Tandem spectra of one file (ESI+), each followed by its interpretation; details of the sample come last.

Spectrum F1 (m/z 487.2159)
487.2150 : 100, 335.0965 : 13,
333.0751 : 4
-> Ion formula C21H36NaO11+; adduct and structure open. Retention 227 s.

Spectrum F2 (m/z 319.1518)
319.1496 : 11 precursor, 303.1291 : 5,
302.1256 : 24 C14H16N5O3+ (loss of NH3), 284.1133 : 22,
278.1360 : 17, 277.1294 : 100 C13H17N4O3+ (loss of CH2N2),
260.1061 : 5, 259.1193 : 28 C13H15N4O2+ (loss of CH4N2O),
257.1012 : 7, 233.1418 : 9,
231.0766 : 28 C12H11N2O3+ (loss of C2H8N4), 230.0926 : 4 C12H12N3O2+ (loss of C2H7N3O),
187.0862 : 5 C11H11N2O+ (loss of C3H8N4O2), 151.0618 : 8 C6H7N4O+ (loss of C8H12N2O2),
150.0520 : 9, 140.0822 : 7 C6H10N3O+ (loss of C8H9N3O2),
134.0597 : 4, 132.0443 : 9 C8H6NO+ (loss of C6H13N5O2),
126.0664 : 5 C5H8N3O+ (loss of C9H11N3O2)
-> Tentative composition C14H19N6O3+. Retention 175 s.

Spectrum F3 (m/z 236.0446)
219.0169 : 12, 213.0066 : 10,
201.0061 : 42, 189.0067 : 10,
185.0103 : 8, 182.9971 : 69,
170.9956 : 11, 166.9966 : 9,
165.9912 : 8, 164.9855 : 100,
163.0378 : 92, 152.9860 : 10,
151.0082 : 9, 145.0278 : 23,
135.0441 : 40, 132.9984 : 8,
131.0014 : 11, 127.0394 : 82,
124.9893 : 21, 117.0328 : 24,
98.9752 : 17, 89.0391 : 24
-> Fragments with one fitting formula: 127.0394 C6H7O3+, 89.0391 C7H5+. Retention 196 s.

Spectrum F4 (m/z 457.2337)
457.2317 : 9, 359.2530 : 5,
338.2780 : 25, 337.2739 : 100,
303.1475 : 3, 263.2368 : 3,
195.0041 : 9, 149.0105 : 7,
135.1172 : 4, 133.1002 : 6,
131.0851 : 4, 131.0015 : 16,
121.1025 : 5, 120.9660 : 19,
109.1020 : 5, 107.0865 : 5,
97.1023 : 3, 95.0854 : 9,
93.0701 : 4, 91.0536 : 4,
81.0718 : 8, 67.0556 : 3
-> Tentative composition C21H39NaO7P+. A better scan would help confirm this. Retention 426 s.

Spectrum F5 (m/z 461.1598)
323.1274 : 15 C20H19O4+ (loss of C7H6O3), 292.1064 : 28,
291.1011 : 100 C19H15O3+ (loss of C8H10O4), 277.0846 : 11,
276.0782 : 28 C18H12O3+•, 264.1119 : 7,
263.1079 : 27 C18H15O2+ (loss of C9H10O5), 261.0879 : 9,
260.0822 : 44, 259.0756 : 40 C18H11O2+,
248.0841 : 17 C17H12O2+•, 232.0874 : 15,
231.0796 : 41, 220.0877 : 7,
203.0864 : 13 C16H11+, 199.0761 : 28 C13H11O2+,
162.0636 : 6, 161.0594 : 39 C10H9O2+,
138.0634 : 8, 137.0594 : 84 C8H9O2+,
133.0647 : 9 C9H9O+, 121.0282 : 15 C7H5O2+
-> C27H25O7+; most likely C27H24O7 as [M+H]+. No structure assigned. Retention 386 s.

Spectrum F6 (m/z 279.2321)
279.2319 : 6 precursor, 173.1326 : 11,
159.1159 : 11, 149.1330 : 12 C11H17+ (loss of C7H14O2),
149.0960 : 5 C10H13O+ (loss of C8H18O), 147.1187 : 6,
145.1024 : 7, 137.1330 : 9 C10H17+ (loss of C8H14O2),
135.1173 : 22 C10H15+ (loss of C8H16O2), 133.1020 : 9 C10H13+ (loss of C8H18O2),
131.0850 : 20 C10H11+ (loss of C8H20O2), 123.1172 : 13 C9H15+ (loss of C9H16O2),
121.1008 : 15 C9H13+ (loss of C9H18O2), 119.0854 : 6 C9H11+ (loss of C9H20O2),
109.1012 : 31 C8H13+ (loss of C10H18O2), 107.0860 : 21 C8H11+ (loss of C10H20O2),
105.0704 : 6 C8H9+ (loss of C10H22O2), 95.0859 : 100 C7H11+ (loss of C11H20O2),
93.0700 : 21 C7H9+ (loss of C11H22O2), 81.0705 : 88 C6H9+ (loss of C12H22O2),
79.0546 : 24 C6H7+, 67.0554 : 28
-> Probably FA 18:3, C18H30O2, as [M+H]+. Retention 428 s.

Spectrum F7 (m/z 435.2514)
338.2787 : 28, 337.2733 : 100 C21H37O3+ (loss of H3PO4),
263.2360 : 14, 245.2261 : 5 C18H29+ (loss of C3H11O7P),
175.1476 : 4 C13H19+, 173.0206 : 7 C3H10O6P+,
161.1330 : 6 C12H17+, 155.0109 : 18 C3H8O5P+,
147.1148 : 5, 137.1320 : 5 C10H17+,
135.1179 : 6 C10H15+, 133.1021 : 5 C10H13+,
123.1172 : 5 C9H15+, 121.1012 : 5 C9H13+,
119.0843 : 6, 109.1015 : 9 C8H13+,
107.0844 : 6, 98.9843 : 19 H4O4P+,
95.0856 : 13 C7H11+, 93.0695 : 5 C7H9+,
81.0705 : 8 C6H9+, 67.0537 : 4 C5H7+
-> Tentatively the lipid LPA 18:2 (C21H39O7P, [M+H]+). Retention 427 s.

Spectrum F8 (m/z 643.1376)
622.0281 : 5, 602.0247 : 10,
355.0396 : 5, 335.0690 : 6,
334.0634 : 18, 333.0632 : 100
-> Tentative composition C24H28N8NaO8S2+. Retention 270 s.

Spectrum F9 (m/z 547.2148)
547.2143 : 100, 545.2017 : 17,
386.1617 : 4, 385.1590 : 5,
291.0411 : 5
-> Tentative composition C26H36NaO11+. A better scan would help confirm this. Retention 225 s.

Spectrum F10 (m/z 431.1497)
293.1188 : 18, 278.0952 : 7,
262.0938 : 22, 261.0917 : 100 C18H13O2+ (loss of C8H10O4),
260.0852 : 6, 243.0818 : 6,
234.1013 : 9, 233.0960 : 59 C17H13O+ (loss of C9H10O5),
232.0863 : 7, 218.0757 : 8,
215.0870 : 21, 205.1014 : 19 C16H13+,
190.0768 : 8, 169.0647 : 47 C12H9O+,
162.0652 : 19, 161.0591 : 31 C10H9O2+,
147.0440 : 9 C9H7O2+, 141.0701 : 6 C11H9+,
137.0598 : 96 C8H9O2+, 133.0640 : 5 C9H9O+,
122.0357 : 6, 121.0298 : 9
-> C26H23O6+; most likely C26H22O6 as [M+H]+. No structure assigned. Retention 391 s.
Possible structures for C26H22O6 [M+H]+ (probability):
- C=C1c2cc(C=CCOC(=O)c3ccc(O)cc3)ccc2OC1c1ccc(O)c(OC)c1 (in silico), p=13%
- not listed, p=87%

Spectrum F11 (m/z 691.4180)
359.2102 : 3, 358.2080 : 23,
357.2041 : 92 C20H30NaO4+, 276.1681 : 3,
275.1622 : 14 C15H24NaO3+, 258.1550 : 18,
257.1517 : 100 C15H22NaO2+, 235.1685 : 2,
217.1584 : 3, 189.1642 : 3,
123.0422 : 8 C5H8NaO2+
-> Tentative composition C40H60NaO8+. Retention 429 s.

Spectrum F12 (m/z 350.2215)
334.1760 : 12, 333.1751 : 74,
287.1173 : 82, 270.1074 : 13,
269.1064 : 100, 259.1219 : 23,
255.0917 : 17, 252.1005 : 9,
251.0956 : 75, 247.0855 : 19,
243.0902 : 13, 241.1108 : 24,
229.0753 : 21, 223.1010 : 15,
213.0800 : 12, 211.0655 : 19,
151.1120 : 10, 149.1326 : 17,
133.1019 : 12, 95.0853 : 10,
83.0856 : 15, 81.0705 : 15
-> Fragments with one fitting formula: 151.1120 C10H15O+, 149.1326 C11H17+, 95.0853 C7H11+, 83.0856 C6H11+, 81.0705 C6H9+. Retention 316 s.

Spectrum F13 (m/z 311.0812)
311.0808 : 17 precursor, 245.1033 : 11 C12H13N4O2+ (loss of H2O2S),
230.0798 : 4, 218.0231 : 10 C6H8N3O4S+ from *S(=O)(=O)Nc1cc(OC)nc(OC)n1,
173.0585 : 9, 157.0793 : 6,
157.0143 : 2, 156.0768 : 100 C6H10N3O2+ from *Nc1cc(OC)nc(OC)n1,
156.0113 : 37 C6H6NO2S+ from *S(=O)(=O)c1ccc(N)cc1, 155.0684 : 7,
154.0610 : 11 C6H8N3O2+ from *Nc1cc(OC)nc(OC)n1, 141.0533 : 5,
127.0507 : 4 C5H7N2O2+ (loss of C7H8N2O2S), 109.0472 : 2,
108.0446 : 41 C6H6NO+, 93.0546 : 2,
92.0499 : 20 C6H6N+ from *c1ccc(N)cc1
-> Likely Sulfadimethoxine, COc1cc(NS(=O)(=O)c2ccc(N)cc2)nc(OC)n1 (C12H14N4O4S, [M+H]+). Likely class: Benzene and substituted derivatives. Retention 270 s.
Possible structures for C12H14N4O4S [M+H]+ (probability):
- Sulfadimethoxine, COc1cc(NS(=O)(=O)c2ccc(N)cc2)nc(OC)n1, p=79%
- sulphamoprine, COc1cc(OC)nc(NS(=O)(=O)c2ccc(N)cc2)n1, p=9%
- Sulfadoxine, COc1ncnc(NS(=O)(=O)c2ccc(N)cc2)c1OC, p=5%
- not listed, p=7%

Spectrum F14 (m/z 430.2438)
430.2404 : 9 precursor, 298.2009 : 2,
272.9070 : 2, 265.0769 : 2,
242.1403 : 6, 217.1258 : 13,
216.1232 : 100 C10H18NO4+, 176.0925 : 3,
160.0687 : 5, 159.0658 : 38 C7H11O4+ from *CCOC(=O)CCC(=O)OC,
124.1199 : 4, 123.1174 : 16 C9H15+,
115.0385 : 16 C5H7O3+ from *C(=O)CCC(=O)OC, 102.0923 : 4 C5H12NO+,
99.0444 : 8 C5H7O2+, 84.0806 : 5 C5H10N+ tetrahydropyridinium (piperidine type),
81.0695 : 4
-> Likely COC(=O)CCC(=O)OCCN1C(C)(C)CC(OC(=O)CCC(=O)OC)CC1(C)C (C21H35NO8, [M+H]+). Retention 242 s.
Possible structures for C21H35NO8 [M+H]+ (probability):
- COC(=O)CCC(=O)OCCN1C(C)(C)CC(OC(=O)CCC(=O)OC)CC1(C)C, p=78%
- not listed, p=22%

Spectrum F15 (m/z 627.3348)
627.3344 : 92 precursor, 625.0377 : 2,
624.0328 : 18, 467.2901 : 4,
466.2857 : 28, 465.2821 : 100 C24H42NaO7+ (loss of C6H10O5),
203.0534 : 16 C6H12NaO6+, 185.0422 : 14 C6H10NaO5+
-> C30H52NaO12+; most likely C30H52O12 as [M+Na]+. No structure assigned. Retention 417 s.
Possible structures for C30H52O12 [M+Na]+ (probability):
- CCCCCC=CCC=CCCCCCCCC(=O)OCC1(OC2OC(CO)C(O)C(O)C2O)OC(CO)C(O)C1O, p=17%
- CCCCCC=CCC=CCCCCCCCC(=O)OC1C(O)C(CO)OC1(CO)OC1OC(CO)C(O)C(O)C1O, p=9%
- CCCCCC=CCC=CCCCCCCCC(=O)OCC1OC(OC2(CO)OC(CO)C(O)C2O)C(O)C(O)C1O, p=9%
- CCCCCC=CCC=CCCCCCCCC(=O)C1(O)C(O)C(CO)OC(OC2(CO)OC(CO)C(O)C2O)C1O, p=4%
- not listed, p=61%

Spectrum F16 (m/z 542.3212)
542.3214 : 16 precursor, 485.2556 : 5,
484.2518 : 27, 483.2483 : 100 C23H41NaO7P+ (loss of C3H9N),
439.2179 : 2, 359.2620 : 2,
339.1905 : 4, 338.2807 : 5,
337.2709 : 10 C19H38NaO3+, 146.9808 : 21,
104.1080 : 29 C5H14NO+, 86.0993 : 2
-> C26H50NNaO7P+; most likely C26H50NO7P as [M+Na]+. No structure assigned. A better scan would help confirm this. Retention 411 s.

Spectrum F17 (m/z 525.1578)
525.1572 : 100 precursor, 379.1011 : 2 C16H20NaO9+ (loss of C6H10O4),
331.0996 : 13 C12H20NaO9+ (loss of C10H10O4), 217.0476 : 7 C10H10NaO4+
-> C22H30NaO13+; most likely C22H30O13 as [M+Na]+. No structure assigned. Retention 211 s.
Possible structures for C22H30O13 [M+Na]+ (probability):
- Clemomandshuricoside B, COc1cc(C=CC(=O)OC2OC(COC3OC(C)C(O)C(O)C3O)C(O)C(O)C2O)ccc1O, p=19%
- COc1cc(C=CC(=O)O)ccc1OC1OC(COC2OC(C)C(O)C(O)C2O)C(O)C(O)C1O (in silico), p=9%
- C=CC(=O)c1c(O)cc(OC2OC(COC3OC(C)C(O)C(O)C3O)C(O)C(O)C2O)cc1OC, p=6%
- not listed, p=66%

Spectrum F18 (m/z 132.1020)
87.1004 : 11, 86.0969 : 100 C5H12N+ (loss of CH2O2),
73.0662 : 2, 69.0703 : 12 C5H9+ (loss of CH5NO2)
-> Tentatively Leucine, CC(C)CC(N)C(=O)O or a related isomer (C6H13NO2, [M+H]+). Retention 23 s.
Possible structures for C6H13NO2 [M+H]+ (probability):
- Leucine, CC(C)CC(N)C(=O)O, p=56%
- Isoleucine, CCC(C)C(N)C(=O)O, p=8%
- not listed, p=36%

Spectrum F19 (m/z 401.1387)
264.1108 : 7, 263.1069 : 41 C18H15O2+ (loss of C7H6O3),
248.0826 : 22 C17H12O2+•, 247.0767 : 8,
246.1021 : 7, 245.0954 : 25 C18H13O+ (loss of C7H8O4),
235.1111 : 27 C17H15O+ (loss of C8H6O4), 231.0802 : 6 C17H11O+ (loss of C8H10O4),
221.0915 : 7, 220.0883 : 20 C16H12O+•,
217.1027 : 7, 207.0812 : 8 C15H11O+ (loss of C10H10O4),
202.0773 : 9, 170.0707 : 8,
169.0646 : 37 C12H9O+, 157.0648 : 5 C11H9O+,
132.0557 : 12, 131.0491 : 66 C9H7O+,
121.0283 : 20 C7H5O2+, 108.0529 : 7,
107.0492 : 100 C7H7O+, 103.0544 : 6 C8H7+
-> Tentative composition C25H21O5+. Retention 388 s.

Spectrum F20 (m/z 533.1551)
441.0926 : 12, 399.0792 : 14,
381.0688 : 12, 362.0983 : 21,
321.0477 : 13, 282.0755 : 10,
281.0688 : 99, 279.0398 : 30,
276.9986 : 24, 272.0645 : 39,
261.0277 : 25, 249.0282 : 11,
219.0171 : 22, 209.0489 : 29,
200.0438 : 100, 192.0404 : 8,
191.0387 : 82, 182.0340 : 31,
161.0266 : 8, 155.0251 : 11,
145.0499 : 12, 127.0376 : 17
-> Neutral losses: C12H20O10 to 209.0489. Fragments with one fitting formula: 145.0499 C6H9O4+. Retention 27 s.

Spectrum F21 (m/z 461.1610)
323.1290 : 27 C20H19O4+ (loss of C7H6O3), 308.1057 : 9,
293.0804 : 9 C18H13O4+ (loss of C9H12O3), 292.1077 : 34,
291.1025 : 100 C19H15O3+ (loss of C8H10O4), 277.0825 : 16,
276.0796 : 16, 264.1122 : 8,
263.1075 : 25 C18H15O2+ (loss of C9H10O5), 261.0877 : 9,
260.0822 : 33, 259.0762 : 34 C18H11O2+,
248.0859 : 15, 232.0834 : 12,
231.0809 : 40 C17H11O+, 220.0856 : 8,
203.0860 : 15 C16H11+, 199.0734 : 17,
161.0606 : 49 C10H9O2+, 137.0599 : 73 C8H9O2+,
122.0339 : 9, 121.0281 : 40 C7H5O2+
-> C27H25O7+; most likely C27H24O7 as [M+H]+. No structure assigned. Retention 329 s.

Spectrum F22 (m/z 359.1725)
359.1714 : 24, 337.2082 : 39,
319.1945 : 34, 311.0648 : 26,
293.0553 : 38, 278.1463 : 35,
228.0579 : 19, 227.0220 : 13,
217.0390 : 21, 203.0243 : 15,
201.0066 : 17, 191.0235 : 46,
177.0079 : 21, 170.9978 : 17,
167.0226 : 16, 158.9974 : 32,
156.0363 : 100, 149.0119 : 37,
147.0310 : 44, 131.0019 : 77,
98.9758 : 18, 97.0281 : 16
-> Fragments with one fitting formula: 97.0281 C5H5O2+. Retention 399 s.

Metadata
Source given for the study: food metagenome
Mass spectrometer: maXis
Preparation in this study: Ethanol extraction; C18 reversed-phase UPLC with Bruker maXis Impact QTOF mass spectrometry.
Sample: material: food; method: C18 RP-UPLC, Bruker maXis Impact QTOF; extract: ethanol
Dataset: ONR - Human Diet - QTOF
